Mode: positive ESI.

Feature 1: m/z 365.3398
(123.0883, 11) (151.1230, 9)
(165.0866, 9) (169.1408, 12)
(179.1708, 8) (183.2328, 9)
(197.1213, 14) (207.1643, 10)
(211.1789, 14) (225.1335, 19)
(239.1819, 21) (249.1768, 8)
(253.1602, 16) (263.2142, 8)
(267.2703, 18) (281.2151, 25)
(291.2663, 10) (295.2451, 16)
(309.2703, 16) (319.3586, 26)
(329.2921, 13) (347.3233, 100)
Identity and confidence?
The ion is C24H45O2+. A better scan would help confirm this. Some main peaks are unassigned, so the spectrum may be mixed. RT = 38.0 min

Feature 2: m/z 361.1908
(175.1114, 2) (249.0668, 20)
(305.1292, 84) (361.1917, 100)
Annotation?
Likely formula C21H29O3P ([M+H]+, ion C21H30O3P+). Likely class: Benzene and substituted derivatives. Estimated probability 0.70. RT = 37.6 min.
Chance of each structure for C21H29O3P [M+H]+: CC(C)(C)c1ccc(OP(C)(=O)Oc2ccc(C(C)(C)C)cc2)cc1 0.20; CC(C)(C)c1ccccc1OP(C)(=O)Oc1ccccc1C(C)(C)C (in silico) 0.04; not listed 0.76
Fragment ions: m/z 249.0668 C13H14O3P+ loss of C8H16; m/z 305.1292 C17H22O3P+ loss of C4H8; m/z 361.1917 C21H30O3P+ precursor

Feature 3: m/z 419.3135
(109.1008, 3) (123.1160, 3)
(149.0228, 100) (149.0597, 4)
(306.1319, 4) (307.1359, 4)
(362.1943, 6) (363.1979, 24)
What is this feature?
[M+H]+ of C26H42O4; a weak lead is Diisononyl phthalate, CC(C)CCCCCCOC(=O)c1ccccc1C(=O)OCCCCCCC(C)C or something close to it. Likely class: Benzene and substituted derivatives. Estimated probability 0.59. RT = 37.4 min.
Chance of each structure for C26H42O4 [M+H]+: Diisononyl phthalate, CC(C)CCCCCCOC(=O)c1ccccc1C(=O)OCCCCCCC(C)C 0.59; Octyl decyl phthalate, CCCCCCCCCCOC(=O)c1ccccc1C(=O)OCCCCCCCC 0.03; Dinonyl phthalate, CCCCCCCCCOC(=O)c1ccccc1C(=O)OCCCCCCCCC 0.03; not listed 0.35
Fragment ions: m/z 149.0228 C8H5O3+; m/z 149.0597 C9H9O2+

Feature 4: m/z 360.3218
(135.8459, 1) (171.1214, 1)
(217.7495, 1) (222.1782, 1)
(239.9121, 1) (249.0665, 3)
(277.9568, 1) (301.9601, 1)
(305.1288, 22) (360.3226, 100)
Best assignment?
Best ion formula, uncertain: C22H43NNaO+. Another ion of the same compound would help confirm this. RT = 37.6 min

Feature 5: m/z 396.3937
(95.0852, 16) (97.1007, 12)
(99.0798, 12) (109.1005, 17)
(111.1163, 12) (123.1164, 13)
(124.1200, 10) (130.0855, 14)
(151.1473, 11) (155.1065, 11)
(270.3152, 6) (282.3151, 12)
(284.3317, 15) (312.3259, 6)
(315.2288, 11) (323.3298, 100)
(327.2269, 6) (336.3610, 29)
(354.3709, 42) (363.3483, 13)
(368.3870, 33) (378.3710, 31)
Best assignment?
Small ions: 155.1065 C9H15O2+, 151.1473 C11H19+, 123.1164 C9H15+, 111.1163 C8H15+, 109.1005 C8H13+, 97.1007 C7H13+, 95.0852 C7H11+. Candidate ion formulas, none certain: C24H50N3O+, score 0.11. RT = 37.7 min

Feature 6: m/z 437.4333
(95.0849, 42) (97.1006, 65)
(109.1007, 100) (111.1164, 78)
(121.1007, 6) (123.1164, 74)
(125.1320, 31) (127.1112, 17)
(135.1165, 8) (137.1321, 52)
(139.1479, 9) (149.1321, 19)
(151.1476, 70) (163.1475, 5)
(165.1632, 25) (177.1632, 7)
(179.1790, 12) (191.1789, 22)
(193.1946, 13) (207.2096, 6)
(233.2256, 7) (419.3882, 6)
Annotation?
Likely formula C29H56O2 ([M+H]+, ion C29H57O2+). Estimated probability 0.86. RT = 37.6 min.
Fragment ions: m/z 95.0849 C7H11+; m/z 97.1006 C7H13+; m/z 109.1007 C8H13+; m/z 111.1164 C8H15+; m/z 121.1007 C9H13+; m/z 123.1164 C9H15+; m/z 125.1320 C9H17+; m/z 127.1112 C8H15O+; m/z 135.1165 C10H15+; m/z 137.1321 C10H17+; m/z 139.1479 C10H19+; m/z 149.1321 C11H17+; m/z 151.1476 C11H19+; m/z 163.1475 C12H19+; m/z 165.1632 C12H21+; m/z 177.1632 C13H21+; m/z 179.1790 C13H23+; m/z 191.1789 C14H23+; m/z 193.1946 C14H25+; m/z 207.2096 C15H27+; m/z 233.2256 C17H29+

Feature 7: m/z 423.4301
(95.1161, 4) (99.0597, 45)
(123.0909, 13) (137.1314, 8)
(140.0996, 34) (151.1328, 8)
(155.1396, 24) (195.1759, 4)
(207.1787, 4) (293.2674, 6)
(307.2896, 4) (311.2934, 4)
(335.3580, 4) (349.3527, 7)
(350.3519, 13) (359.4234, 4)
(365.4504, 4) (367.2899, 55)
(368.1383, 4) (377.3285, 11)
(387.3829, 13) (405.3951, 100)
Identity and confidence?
Best ion formula, uncertain: C27H55N2O+. A better scan would help confirm this. RT = 37.3 min

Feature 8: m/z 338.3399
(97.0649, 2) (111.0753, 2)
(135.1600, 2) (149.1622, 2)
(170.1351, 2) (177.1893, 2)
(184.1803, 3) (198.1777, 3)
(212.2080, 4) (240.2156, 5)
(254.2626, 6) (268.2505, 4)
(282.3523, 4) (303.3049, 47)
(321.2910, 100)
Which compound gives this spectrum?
The ion is C22H44NO+. A better scan would help confirm this. Some main peaks are unassigned, so the spectrum may be mixed. RT = 37.4 min

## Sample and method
Source: Homo sapiens
Instrument: LTQ Orbitrap Velos
Treatment: icMERS-CoV infection
Method: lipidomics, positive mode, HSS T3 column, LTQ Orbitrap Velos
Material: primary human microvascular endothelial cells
Extract: MPLEx chloroform phase (lipids)
Time: 12 h
Data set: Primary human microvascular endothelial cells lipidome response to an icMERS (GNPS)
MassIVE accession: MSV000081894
